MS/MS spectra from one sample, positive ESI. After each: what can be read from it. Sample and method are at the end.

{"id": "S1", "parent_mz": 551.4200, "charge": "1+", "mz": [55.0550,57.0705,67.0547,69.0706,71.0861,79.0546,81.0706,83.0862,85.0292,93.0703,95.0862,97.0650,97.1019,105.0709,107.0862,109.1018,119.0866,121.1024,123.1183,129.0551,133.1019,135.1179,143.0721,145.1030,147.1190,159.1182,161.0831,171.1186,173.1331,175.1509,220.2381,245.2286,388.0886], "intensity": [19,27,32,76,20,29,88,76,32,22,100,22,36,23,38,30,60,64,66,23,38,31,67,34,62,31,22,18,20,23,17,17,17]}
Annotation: Fragments with one fitting formula: 173.1331 C13H17+, 133.1019 C10H13+, 129.0551 C6H9O3+, 109.1018 C8H13+, 107.0862 C8H11+, 97.1019 C7H13+, 97.0650 C6H9O+, 95.0862 C7H11+, 93.0703 C7H9+, 85.0292 C4H5O2+, 83.0862 C6H11+, 81.0706 C6H9+, 79.0546 C6H7+, 71.0861 C5H11+, 69.0706 C5H9+, 67.0547 C5H7+, 57.0705 C4H9+, 55.0550 C4H7+. Retention time: 352 s.

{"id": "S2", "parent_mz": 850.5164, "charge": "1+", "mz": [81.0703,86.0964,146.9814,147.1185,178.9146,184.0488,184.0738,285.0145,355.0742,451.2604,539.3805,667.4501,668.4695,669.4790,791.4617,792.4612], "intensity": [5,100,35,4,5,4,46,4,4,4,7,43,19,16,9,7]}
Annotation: Tentative composition C44H78NNaO11P+. Retention time: 351 s.
Annotated peaks: 81.0703 = C6H9+; 86.0964 = C5H12N+; 146.9814 = C2H5NaO4P+
Candidates for C44H78NO11P [M+Na]+, with the chance of each: CCCCCC=CCC1C(=CC2OC2CCCC(=O)OC(COC(=O)CCCCCCCCCCCCCCC)COP(=O)([O-])OCC[N+](C)(C)C)C(=O)CC1O, p=0.17; CCCCCCC=CCCCCCCCC(=O)OCC(COP(=O)([O-])OCC[N+](C)(C)C)OC(=O)CCCC=CCC1C(O)CC(=O)C1C=CC(O)CCCCC, p=0.06; CCCCCCCCCCCCCCCC(=O)OCC(COP(=O)([O-])OCC[N+](C)(C)C)OC(=O)CCCC=CCC1OC1C=C1C(=O)CC(O)C1CCCCC, p=0.05; CCCCCCC=CCCCCCCCC(=O)OC(COC(=O)CCCC=CCC1C(O)CC(=O)C1C=CC(O)CCCCC)COP(=O)([O-])OCC[N+](C)(C)C, p=0.04; not listed, p=0.68

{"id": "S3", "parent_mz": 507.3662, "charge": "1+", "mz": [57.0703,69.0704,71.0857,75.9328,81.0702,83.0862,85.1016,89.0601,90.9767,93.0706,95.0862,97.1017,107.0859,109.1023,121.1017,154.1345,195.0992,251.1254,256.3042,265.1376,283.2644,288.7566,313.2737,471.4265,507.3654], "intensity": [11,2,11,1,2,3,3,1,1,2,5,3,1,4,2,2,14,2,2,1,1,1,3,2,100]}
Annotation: Tentative composition C28H52NaO6+. Retention time: 349 s.
Annotated peaks: 57.0703 = C4H9+; 69.0704 = C5H9+; 71.0857 = C5H11+; 81.0702 = C6H9+; 83.0862 = C6H11+; 85.1016 = C6H13+; 93.0706 = C7H9+; 95.0862 = C7H11+; 97.1017 = C7H13+; 107.0859 = C8H11+; 121.1017 = C9H13+; 195.0992 = C9H16NaO3+; 251.1254 = C12H20NaO4+; 283.2644 = C18H35O2+; 313.2737 = C19H37O3+; 507.3654 = C28H52NaO6+ precursor

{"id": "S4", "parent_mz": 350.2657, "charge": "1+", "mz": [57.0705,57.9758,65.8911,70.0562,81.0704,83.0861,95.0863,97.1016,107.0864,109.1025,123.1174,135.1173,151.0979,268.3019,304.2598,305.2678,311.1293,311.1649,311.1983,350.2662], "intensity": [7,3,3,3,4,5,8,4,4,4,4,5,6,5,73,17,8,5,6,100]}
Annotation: Tentative composition C19H37NNaO3+. This ion alone may not settle the call. Retention time: 347 s.
Annotated peaks: 57.0705 = C4H9+; 81.0704 = C6H9+; 83.0861 = C6H11+; 95.0863 = C7H11+; 97.1016 = C7H13+; 107.0864 = C8H11+; 123.1174 = C9H15+; 135.1173 = C10H15+; 304.2598 = C18H35NNaO+; 350.2662 = C19H37NNaO3+ precursor

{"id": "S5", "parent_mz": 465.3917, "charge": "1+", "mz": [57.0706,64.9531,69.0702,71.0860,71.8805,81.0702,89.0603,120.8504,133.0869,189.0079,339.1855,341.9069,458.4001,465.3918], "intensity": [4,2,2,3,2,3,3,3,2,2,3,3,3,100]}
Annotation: Ion formula C27H54NaO4+; adduct and structure open. This ion alone may not settle the call. Retention time: 350 s.

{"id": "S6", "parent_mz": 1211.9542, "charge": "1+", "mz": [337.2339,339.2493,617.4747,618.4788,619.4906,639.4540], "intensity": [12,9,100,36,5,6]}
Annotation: Tentative composition C72H132NaO12+. This ion alone may not settle the call. Much of the strong signal is not assigned to this ion. Retention time: 350 s.

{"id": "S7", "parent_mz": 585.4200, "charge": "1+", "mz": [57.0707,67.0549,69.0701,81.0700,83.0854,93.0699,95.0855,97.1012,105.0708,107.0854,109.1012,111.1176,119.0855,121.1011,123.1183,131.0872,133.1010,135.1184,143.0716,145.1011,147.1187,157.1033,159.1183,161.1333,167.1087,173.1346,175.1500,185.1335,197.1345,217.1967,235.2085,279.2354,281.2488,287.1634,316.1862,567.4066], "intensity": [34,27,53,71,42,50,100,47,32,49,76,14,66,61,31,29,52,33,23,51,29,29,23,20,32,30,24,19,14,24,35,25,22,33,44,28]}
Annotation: Fragments with one fitting formula: 161.1333 C12H17+, 145.1011 C11H13+, 133.1010 C10H13+, 121.1011 C9H13+, 119.0855 C9H11+, 111.1176 C8H15+, 109.1012 C8H13+, 107.0854 C8H11+, 105.0708 C8H9+, 97.1012 C7H13+, 95.0855 C7H11+, 93.0699 C7H9+, 83.0854 C6H11+, 81.0700 C6H9+, 69.0701 C5H9+, 67.0549 C5H7+, 57.0707 C4H9+. Retention time: 351 s.

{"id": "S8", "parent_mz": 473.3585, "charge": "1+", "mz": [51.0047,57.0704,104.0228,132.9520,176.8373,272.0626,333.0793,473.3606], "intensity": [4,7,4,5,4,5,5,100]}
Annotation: Tentative composition C28H50NaO4+. This ion alone may not settle the call. Retention time: 348 s.

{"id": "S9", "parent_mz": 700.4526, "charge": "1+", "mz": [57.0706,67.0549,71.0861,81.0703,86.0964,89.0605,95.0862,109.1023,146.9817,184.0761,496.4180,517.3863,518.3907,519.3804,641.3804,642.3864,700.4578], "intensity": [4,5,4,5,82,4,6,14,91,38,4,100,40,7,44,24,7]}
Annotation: Tentatively the lipid PC 27:1;O (C35H68NO9P, [M+Na]+). Retention time: 351 s.
Annotated peaks: 57.0706 = C4H9+; 67.0549 = C5H7+; 71.0861 = C5H11+; 81.0703 = C6H9+; 86.0964 = C5H12N+; 95.0862 = C7H11+; 146.9817 = C2H5NaO4P+; 184.0761 = C12H10NO+; 641.3804 = C32H59NaO9P+; 700.4578 = C35H68NNaO9P+ precursor

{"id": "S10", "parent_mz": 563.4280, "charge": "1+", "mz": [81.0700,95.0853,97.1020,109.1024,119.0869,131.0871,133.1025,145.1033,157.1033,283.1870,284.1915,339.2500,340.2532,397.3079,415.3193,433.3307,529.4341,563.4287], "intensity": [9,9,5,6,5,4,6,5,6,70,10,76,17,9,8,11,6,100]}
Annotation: Ion C32H60NaO6+, likely [M+Na]+ of C32H60O6; structure open. This ion alone may not settle the call. Retention time: 347 s.
Annotated peaks: 81.0700 = C6H9+; 95.0853 = C7H11+; 97.1020 = C7H13+; 283.1870 = C14H28NaO4+; 339.2500 = C18H36NaO4+; 415.3193 = C25H44NaO3+; 433.3307 = C25H46NaO4+; 563.4287 = C32H60NaO6+ precursor

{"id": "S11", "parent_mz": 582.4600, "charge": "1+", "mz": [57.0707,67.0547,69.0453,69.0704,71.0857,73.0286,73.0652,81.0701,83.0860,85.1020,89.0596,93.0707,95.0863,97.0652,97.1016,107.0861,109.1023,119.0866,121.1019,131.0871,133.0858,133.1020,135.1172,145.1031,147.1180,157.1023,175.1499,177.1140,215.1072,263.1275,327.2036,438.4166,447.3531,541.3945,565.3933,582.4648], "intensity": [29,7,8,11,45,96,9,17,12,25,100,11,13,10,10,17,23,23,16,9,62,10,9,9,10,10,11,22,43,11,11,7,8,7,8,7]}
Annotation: Ion formula C30H64NO9+; adduct and structure open. This scan alone may not settle the call. Retention time: 348 s.
Annotated peaks: 57.0707 = C4H9+; 67.0547 = C5H7+; 69.0704 = C5H9+; 71.0857 = C5H11+; 73.0286 = C3H5O2+; 73.0652 = C4H9O+; 81.0701 = C6H9+; 83.0860 = C6H11+; 85.1020 = C6H13+; 89.0596 = C4H9O2+; 93.0707 = C7H9+; 95.0863 = C7H11+; 97.0652 = C6H9O+; 97.1016 = C7H13+; 107.0861 = C8H11+; 121.1019 = C9H13+; 133.0858 = C6H13O3+; 133.1020 = C10H13+; 135.1172 = C10H15+; 177.1140 = C11H15NO+•; 215.1072 = C14H15O2+; 263.1275 = C15H19O4+

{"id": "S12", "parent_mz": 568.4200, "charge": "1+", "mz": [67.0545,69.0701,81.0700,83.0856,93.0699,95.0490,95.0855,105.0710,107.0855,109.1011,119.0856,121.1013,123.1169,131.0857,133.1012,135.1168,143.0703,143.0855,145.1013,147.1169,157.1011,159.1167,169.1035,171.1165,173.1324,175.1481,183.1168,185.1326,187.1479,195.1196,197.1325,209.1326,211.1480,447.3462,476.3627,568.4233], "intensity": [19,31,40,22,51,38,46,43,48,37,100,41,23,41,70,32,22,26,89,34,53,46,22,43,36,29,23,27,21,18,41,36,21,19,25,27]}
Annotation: Tentative composition C30H59NNaO7+. This ion alone may not settle the call. Retention time: 351 s.
Annotated peaks: 67.0545 = C5H7+; 69.0701 = C5H9+; 81.0700 = C6H9+; 83.0856 = C6H11+; 93.0699 = C7H9+; 95.0490 = C6H7O+; 95.0855 = C7H11+; 107.0855 = C8H11+; 109.1011 = C8H13+; 119.0856 = C9H11+; 121.1013 = C9H13+; 123.1169 = C9H15+; 131.0857 = C10H11+; 133.1012 = C10H13+; 135.1168 = C10H15+; 143.0703 = C7H11O3+; 143.0855 = C11H11+; 145.1013 = C11H13+; 147.1169 = C11H15+; 157.1011 = C12H13+; 159.1167 = C12H15+; 171.1165 = C13H15+; 173.1324 = C13H17+; 175.1481 = C13H19+; 183.1168 = C14H15+; 185.1326 = C14H17+; 187.1479 = C14H19+; 197.1325 = C15H17+; 209.1326 = C16H17+; 211.1480 = C16H19+; 568.4233 = C30H59NNaO7+ precursor

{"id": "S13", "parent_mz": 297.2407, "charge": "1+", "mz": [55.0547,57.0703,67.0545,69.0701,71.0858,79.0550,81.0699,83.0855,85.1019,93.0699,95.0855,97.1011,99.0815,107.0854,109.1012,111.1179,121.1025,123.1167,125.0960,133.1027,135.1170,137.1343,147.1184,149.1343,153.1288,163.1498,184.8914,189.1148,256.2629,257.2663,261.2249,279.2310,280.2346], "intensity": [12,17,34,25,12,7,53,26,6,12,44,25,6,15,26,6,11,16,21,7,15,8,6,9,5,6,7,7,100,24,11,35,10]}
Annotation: Ion formula C18H33O3+; adduct and structure open. Retention time: 350 s.
Annotated peaks: 55.0547 = C4H7+; 57.0703 = C4H9+; 67.0545 = C5H7+; 69.0701 = C5H9+; 71.0858 = C5H11+; 79.0550 = C6H7+; 81.0699 = C6H9+; 83.0855 = C6H11+; 85.1019 = C6H13+; 93.0699 = C7H9+; 95.0855 = C7H11+; 97.1011 = C7H13+; 107.0854 = C8H11+; 109.1012 = C8H13+; 123.1167 = C9H15+; 125.0960 = C8H13O+; 135.1170 = C10H15+; 279.2310 = C18H31O2+

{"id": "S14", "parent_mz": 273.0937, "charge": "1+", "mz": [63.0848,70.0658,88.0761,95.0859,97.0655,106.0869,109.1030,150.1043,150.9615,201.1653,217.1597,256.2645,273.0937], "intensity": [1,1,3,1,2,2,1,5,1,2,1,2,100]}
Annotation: Fragments with one fitting formula: 97.0655 C6H9O+, 95.0859 C7H11+, 70.0658 C4H8N+. Possible markers: 70.0658 (proline immonium). Retention time: 348 s.

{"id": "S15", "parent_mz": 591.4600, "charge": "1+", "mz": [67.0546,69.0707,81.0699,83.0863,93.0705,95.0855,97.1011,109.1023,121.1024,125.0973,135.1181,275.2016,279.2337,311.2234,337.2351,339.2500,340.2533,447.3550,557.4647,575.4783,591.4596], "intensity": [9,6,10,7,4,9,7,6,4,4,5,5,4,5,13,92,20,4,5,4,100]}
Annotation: Tentative composition C36H63O6+. This scan alone may not settle the call. Retention time: 353 s.

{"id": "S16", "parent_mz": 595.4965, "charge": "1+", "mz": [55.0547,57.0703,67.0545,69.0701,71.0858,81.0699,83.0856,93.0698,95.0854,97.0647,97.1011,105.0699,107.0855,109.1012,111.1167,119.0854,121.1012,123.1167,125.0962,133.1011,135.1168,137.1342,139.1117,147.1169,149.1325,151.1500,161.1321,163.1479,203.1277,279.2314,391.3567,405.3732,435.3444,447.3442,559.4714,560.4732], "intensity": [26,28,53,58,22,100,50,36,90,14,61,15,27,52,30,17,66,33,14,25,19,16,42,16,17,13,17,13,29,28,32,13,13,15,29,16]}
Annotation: Ion C36H67O6+, likely [M+H]+ of C36H66O6; structure open. This scan alone may not settle the call. Retention time: 348 s.
Annotated peaks: 55.0547 = C4H7+; 57.0703 = C4H9+; 67.0545 = C5H7+; 69.0701 = C5H9+; 71.0858 = C5H11+; 81.0699 = C6H9+; 83.0856 = C6H11+; 93.0698 = C7H9+; 95.0854 = C7H11+; 97.0647 = C6H9O+; 97.1011 = C7H13+; 105.0699 = C8H9+; 107.0855 = C8H11+; 109.1012 = C8H13+; 111.1167 = C8H15+; 119.0854 = C9H11+; 121.1012 = C9H13+; 123.1167 = C9H15+; 125.0962 = C8H13O+; 133.1011 = C10H13+; 135.1168 = C10H15+; 139.1117 = C9H15O+; 147.1169 = C11H15+; 149.1325 = C11H17+; 161.1321 = C12H17+; 163.1479 = C12H19+; 203.1277 = C10H19O4+; 279.2314 = C18H31O2+; 391.3567 = C26H47O2+; 405.3732 = C27H49O2+; 435.3444 = C27H47O4+; 559.4714 = C36H63O4+

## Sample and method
Organism: Homo sapiens
Mass spectrometer: Q Exactive
Preparation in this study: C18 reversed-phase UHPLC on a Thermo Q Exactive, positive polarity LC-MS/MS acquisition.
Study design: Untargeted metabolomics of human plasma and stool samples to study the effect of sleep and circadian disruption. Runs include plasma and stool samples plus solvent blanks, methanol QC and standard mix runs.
Method: C18 RP-UHPLC, positive mode, Q Exactive
Material: blood plasma
Study: ONR HumanStudy
Keywords: Sleep
